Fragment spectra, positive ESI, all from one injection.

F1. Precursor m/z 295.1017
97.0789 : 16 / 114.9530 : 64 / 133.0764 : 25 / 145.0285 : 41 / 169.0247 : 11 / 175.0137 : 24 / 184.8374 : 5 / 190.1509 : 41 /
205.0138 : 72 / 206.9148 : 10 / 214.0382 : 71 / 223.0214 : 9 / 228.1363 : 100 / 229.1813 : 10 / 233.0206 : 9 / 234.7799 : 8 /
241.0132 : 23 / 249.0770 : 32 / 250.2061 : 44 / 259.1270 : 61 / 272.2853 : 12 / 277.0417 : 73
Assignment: By mass alone: 169.0247 C6H5N2O4+. No formula scored well. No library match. It comes off at 1105 s. Collision energy 35.

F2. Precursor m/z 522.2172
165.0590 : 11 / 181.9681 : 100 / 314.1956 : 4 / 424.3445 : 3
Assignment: Candidate ion formulas, none certain: C26H38NO6P2+ (score 0.09, explains 90%). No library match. It comes off at 1159 s. Collision energy 35.

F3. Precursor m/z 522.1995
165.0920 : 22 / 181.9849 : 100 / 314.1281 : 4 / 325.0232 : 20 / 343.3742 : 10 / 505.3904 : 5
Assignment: Candidate ion formulas, none certain: C24H33N3O8P+ (score 0.16, explains 56%). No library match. The spectrum may be mixed. It comes off at 1186 s. Collision energy 35.

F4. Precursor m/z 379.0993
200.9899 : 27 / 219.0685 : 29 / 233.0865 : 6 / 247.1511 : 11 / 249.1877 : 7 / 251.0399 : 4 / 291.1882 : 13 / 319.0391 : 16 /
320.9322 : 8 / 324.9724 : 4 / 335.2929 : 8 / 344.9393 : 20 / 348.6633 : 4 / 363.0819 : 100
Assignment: No formula scored well. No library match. It comes off at 1195 s. Collision energy 35.

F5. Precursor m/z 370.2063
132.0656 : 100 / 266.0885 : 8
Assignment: By mass alone: 132.0656 C5H10NO3+. Candidate ion formulas, none certain: C15H32NO9+ (score 0.29, explains 53%). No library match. It comes off at 1243 s. Collision energy 35.

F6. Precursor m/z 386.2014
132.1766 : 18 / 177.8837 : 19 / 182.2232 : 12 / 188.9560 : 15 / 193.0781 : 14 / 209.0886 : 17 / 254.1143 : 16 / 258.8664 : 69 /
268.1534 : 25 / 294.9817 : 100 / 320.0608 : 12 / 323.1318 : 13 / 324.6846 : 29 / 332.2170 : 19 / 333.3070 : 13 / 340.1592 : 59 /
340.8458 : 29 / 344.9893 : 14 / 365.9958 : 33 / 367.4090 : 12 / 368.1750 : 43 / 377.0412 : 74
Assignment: Neutral losses: C2H6O to 340.1592. No formula scored well. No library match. It comes off at 1254 s. Collision energy 35.

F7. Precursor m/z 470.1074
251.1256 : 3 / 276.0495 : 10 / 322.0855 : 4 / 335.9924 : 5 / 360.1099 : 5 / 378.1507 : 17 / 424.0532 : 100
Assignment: Candidate ion formulas, none certain: C15H24N3O12S+ (score 0.44, explains 82%). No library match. It comes off at 1264 s. Collision energy 35.

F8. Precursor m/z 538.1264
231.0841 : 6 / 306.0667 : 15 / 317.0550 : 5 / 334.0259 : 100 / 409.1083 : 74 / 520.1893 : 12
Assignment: No formula scored well. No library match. It comes off at 1396 s. Collision energy 35.

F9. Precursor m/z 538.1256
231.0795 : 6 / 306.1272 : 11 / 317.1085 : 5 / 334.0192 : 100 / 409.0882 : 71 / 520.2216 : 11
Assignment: Candidate ion formulas, none certain: C27H25NO9P+ (score 0.28, explains 86%). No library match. It comes off at 1406 s. Collision energy 35.

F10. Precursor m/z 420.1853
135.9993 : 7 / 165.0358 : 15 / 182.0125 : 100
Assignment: No formula scored well. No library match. It comes off at 1437 s. Collision energy 35.

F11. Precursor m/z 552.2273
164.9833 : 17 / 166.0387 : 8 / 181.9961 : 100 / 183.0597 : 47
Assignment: No formula scored well. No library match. It comes off at 1439 s. Collision energy 35.

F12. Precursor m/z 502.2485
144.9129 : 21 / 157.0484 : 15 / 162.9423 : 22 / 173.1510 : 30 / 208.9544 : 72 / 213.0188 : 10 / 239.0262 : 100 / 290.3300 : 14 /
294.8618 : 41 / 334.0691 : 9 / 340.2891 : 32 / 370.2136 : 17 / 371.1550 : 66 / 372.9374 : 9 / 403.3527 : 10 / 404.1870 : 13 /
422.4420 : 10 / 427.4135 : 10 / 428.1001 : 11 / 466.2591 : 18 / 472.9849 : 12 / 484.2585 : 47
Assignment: Candidate ion formulas, none certain: C24H42NO6P2+ (score 0.10, explains 48%). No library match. The spectrum may be mixed. It comes off at 1463 s. Collision energy 35.

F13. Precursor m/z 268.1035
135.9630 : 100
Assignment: Ion formula probably C10H14N5O4+. This scan alone may not settle the call. Much of the strong signal is not assigned to this ion. It comes off at 1464 s. Collision energy 35.

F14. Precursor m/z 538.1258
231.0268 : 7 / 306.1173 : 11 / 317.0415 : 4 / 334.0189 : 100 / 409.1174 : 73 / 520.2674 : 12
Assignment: Candidate ion formulas, none certain: C27H25NO9P+ (score 0.27, explains 85%). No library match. It comes off at 1471 s. Collision energy 35.

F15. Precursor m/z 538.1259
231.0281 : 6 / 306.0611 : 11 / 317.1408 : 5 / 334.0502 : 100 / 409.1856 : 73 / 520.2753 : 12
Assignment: Candidate ion formulas, none certain: C21H29KN3O9S+ (score 0.10, explains 88%). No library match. It comes off at 1474 s. Collision energy 35.

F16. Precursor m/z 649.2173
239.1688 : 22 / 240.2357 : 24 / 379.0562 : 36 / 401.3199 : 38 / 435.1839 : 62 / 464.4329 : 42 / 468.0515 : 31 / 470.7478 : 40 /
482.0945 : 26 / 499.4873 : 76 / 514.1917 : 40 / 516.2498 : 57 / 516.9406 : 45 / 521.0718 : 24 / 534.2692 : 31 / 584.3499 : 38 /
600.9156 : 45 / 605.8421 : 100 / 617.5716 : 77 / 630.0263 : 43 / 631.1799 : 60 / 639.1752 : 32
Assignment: Ion formula probably C24H41O20+. This scan alone may not settle the call. Much of the strong signal is not assigned to this ion. It comes off at 1485 s. Collision energy 35.

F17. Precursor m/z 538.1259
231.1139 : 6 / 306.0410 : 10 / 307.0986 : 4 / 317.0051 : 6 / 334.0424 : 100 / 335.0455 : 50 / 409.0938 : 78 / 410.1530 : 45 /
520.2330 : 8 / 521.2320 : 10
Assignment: Neutral losses: C8H13NO5 to 335.0455. Candidate ion formulas, none certain: C32H21NNaO6+ (score 0.12, explains 82%). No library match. It comes off at 1485 s. Collision energy 35.

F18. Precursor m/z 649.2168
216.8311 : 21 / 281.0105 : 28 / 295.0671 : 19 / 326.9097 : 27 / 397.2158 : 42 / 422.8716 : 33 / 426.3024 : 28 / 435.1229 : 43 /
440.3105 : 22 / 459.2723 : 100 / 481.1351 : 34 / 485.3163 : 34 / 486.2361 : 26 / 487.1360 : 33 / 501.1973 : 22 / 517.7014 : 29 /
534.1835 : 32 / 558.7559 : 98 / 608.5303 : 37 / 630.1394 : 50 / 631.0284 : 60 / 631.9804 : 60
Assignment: Ion formula probably C24H41O20+. This scan alone may not settle the call. Much of the strong signal is not assigned to this ion. It comes off at 1488 s. Collision energy 35.

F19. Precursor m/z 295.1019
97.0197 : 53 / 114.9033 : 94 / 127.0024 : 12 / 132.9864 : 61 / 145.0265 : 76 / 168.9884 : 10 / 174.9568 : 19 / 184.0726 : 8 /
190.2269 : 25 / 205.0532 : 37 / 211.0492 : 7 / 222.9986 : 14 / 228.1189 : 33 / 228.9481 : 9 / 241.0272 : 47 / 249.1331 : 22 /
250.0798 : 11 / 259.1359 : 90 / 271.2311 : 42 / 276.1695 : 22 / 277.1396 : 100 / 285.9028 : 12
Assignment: Neutral losses: CH3NO to 250.0798. No formula scored well. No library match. It comes off at 1493 s. Collision energy 35.

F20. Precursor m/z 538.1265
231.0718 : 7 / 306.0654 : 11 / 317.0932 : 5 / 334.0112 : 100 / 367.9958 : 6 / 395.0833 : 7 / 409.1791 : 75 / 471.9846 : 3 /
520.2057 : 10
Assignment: No formula scored well. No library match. It comes off at 1507 s. Collision energy 35.

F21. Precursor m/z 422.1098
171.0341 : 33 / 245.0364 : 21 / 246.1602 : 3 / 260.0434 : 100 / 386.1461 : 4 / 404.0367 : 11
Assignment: Candidate ion formulas, none certain: C14H27NNaO8P2+ (score 0.14, explains 83%). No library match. It comes off at 1534 s. Collision energy 35.

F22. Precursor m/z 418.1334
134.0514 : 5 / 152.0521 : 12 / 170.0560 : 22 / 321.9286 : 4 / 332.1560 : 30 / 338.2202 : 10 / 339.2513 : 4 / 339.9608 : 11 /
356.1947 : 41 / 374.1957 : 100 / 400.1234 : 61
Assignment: Neutral losses: H2O to 400.1234. By mass alone: 170.0560 C6H8N3O3+. No formula scored well. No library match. It comes off at 1544 s. Collision energy 35.

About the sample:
Listed for the study as a whole: Petroselinum crispum, blank sample
MS platform: LTQ-FT (Thermo Fisher Scientific)
Run details: treatment: cultivation shelf grown; organism: Petroselinum crispum; tissue: shoot
Data set: LC-MS analysis of parsley
